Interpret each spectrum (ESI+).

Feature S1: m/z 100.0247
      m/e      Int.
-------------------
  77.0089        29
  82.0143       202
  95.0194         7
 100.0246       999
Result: Likely magnesium adduct ion: MgC2H6NO2+. Confidence 0.55. Eluted at 0.9 min.

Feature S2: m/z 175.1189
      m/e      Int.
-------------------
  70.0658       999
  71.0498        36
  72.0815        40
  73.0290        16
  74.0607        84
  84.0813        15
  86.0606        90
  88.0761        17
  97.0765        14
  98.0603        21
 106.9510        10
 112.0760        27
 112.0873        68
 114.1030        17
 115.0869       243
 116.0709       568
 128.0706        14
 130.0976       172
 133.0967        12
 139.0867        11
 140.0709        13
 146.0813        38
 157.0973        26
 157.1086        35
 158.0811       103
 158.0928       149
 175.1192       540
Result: Tentatively Arginine, NC(N)=NCCCC(N)C(=O)O (C6H14N4O2, [M+H]+). Confidence 0.63. Eluted at 1.0 min.
Possible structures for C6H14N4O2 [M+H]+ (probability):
  Arginine, NC(N)=NCCCC(N)C(=O)O, p=0.63
  something else, p=0.37
Peak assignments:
  175.1192 C6H15N4O2+ (precursor)
  158.0928 C6H12N3O2+ loss of NH3
  130.0976 C5H12N3O+ loss of CH3NO
  116.0709 C5H10NO2+ loss of CH5N3
  115.0869 C5H11N2O+ loss of CH4N2O
  112.0873 C5H10N3+ loss of CH5NO2
  86.0606 C4H8NO+ loss of C2H7N3O
  74.0607 C3H8NO+ loss of C3H7N3O
  70.0658 C4H8N+ loss of C2H7N3O2

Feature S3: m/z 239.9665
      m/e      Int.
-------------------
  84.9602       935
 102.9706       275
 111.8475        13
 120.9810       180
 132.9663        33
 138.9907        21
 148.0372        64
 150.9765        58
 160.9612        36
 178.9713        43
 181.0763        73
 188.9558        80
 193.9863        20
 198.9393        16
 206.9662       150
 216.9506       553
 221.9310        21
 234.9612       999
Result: Likely inorganic or metal-containing ion. Confidence 0.80. Eluted at 0.9 min.

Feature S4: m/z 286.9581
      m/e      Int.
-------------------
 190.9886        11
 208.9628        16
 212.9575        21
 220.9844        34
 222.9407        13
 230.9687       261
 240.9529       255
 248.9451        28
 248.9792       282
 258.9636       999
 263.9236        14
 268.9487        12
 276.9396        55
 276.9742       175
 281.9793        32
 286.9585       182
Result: Likely inorganic or metal-containing ion. Confidence 0.80. Eluted at 0.9 min.

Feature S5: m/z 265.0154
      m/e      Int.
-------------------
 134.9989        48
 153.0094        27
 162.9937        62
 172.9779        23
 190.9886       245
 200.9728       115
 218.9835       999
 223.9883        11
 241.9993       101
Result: Likely metal adduct ion. Confidence 0.66. Eluted at 0.9 min.

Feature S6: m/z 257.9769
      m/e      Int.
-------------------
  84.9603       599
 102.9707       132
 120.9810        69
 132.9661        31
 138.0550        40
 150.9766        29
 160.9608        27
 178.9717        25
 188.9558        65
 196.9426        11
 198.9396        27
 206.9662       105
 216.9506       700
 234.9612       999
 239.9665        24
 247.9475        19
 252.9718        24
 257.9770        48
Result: Likely inorganic or metal-containing ion. Confidence 0.80. Eluted at 0.9 min.

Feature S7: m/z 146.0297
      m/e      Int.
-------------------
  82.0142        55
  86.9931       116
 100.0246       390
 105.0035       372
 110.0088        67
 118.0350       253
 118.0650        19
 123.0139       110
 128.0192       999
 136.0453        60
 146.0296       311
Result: Likely magnesium adduct ion: MgC3H8NO4+. Confidence 0.95. Eluted at 0.8 min.

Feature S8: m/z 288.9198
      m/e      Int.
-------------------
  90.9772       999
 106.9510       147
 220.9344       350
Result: Likely inorganic or metal-containing ion. Confidence 0.80. Eluted at 0.9 min.

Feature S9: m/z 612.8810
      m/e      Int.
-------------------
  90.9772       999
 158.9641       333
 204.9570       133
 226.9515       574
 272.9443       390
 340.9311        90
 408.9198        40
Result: Likely inorganic or metal-containing ion. Confidence 0.80. Eluted at 0.9 min.

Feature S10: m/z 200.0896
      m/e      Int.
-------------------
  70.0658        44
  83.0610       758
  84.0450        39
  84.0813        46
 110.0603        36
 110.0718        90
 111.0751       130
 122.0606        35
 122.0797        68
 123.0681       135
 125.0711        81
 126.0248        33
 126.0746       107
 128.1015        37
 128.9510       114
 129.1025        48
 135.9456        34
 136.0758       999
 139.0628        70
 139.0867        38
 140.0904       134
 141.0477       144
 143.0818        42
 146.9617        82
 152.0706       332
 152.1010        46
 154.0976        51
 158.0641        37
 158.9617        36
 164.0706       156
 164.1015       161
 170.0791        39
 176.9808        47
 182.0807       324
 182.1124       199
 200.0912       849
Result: The ion is C7H15NNaO4+. Another ion of the same compound would help confirm this. Some main peaks are unassigned, so the spectrum may be mixed. Eluted at 1.0 min.

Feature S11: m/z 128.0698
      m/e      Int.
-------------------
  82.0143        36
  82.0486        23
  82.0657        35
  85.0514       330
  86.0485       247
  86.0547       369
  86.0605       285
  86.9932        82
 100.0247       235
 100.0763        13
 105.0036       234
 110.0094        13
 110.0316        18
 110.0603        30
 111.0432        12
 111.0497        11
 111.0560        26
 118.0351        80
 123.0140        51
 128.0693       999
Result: Neutral losses: C2H2O to 86.0605. Small ions: 110.0603 C6H8NO+, 86.0605 C4H8NO+, 82.0657 C5H8N+. Eluted at 1.0 min.

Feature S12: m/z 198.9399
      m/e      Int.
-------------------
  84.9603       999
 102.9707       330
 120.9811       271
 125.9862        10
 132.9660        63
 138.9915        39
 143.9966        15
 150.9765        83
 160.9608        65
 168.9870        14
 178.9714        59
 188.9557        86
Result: Likely inorganic or metal-containing ion. Confidence 0.80. Eluted at 0.9 min.

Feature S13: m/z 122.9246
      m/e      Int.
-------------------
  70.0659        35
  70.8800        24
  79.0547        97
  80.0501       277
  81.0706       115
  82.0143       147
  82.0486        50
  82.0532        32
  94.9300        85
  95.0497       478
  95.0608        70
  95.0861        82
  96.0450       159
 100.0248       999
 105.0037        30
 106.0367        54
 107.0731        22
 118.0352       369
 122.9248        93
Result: Unknown. Eluted at 1.0 min.

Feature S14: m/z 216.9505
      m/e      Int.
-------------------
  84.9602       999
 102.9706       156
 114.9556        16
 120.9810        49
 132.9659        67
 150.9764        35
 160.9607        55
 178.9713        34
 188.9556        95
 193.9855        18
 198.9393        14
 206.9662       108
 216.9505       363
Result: Likely inorganic or metal-containing ion. Confidence 0.80. Eluted at 0.9 min.

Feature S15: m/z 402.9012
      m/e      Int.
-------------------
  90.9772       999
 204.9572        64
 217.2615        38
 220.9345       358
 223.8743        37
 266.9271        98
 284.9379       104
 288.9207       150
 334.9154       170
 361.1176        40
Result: Likely inorganic or metal-containing ion. Confidence 0.80. Eluted at 0.9 min.

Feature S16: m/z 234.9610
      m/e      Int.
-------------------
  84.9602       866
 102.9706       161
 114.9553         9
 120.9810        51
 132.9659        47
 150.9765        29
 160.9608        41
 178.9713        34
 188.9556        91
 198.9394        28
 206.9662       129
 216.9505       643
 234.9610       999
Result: Likely inorganic or metal-containing ion. Confidence 0.80. Eluted at 0.9 min.

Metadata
Organism or sample type: Streptomyces sp. 11-1-2
MS platform: Q Exactive
Genotype: wild type
Time: 14 days
Material: agar culture ethyl acetate extract
Medium: yeast extract-malt extract-starch agar
Strain: 11-1-2
Dataset: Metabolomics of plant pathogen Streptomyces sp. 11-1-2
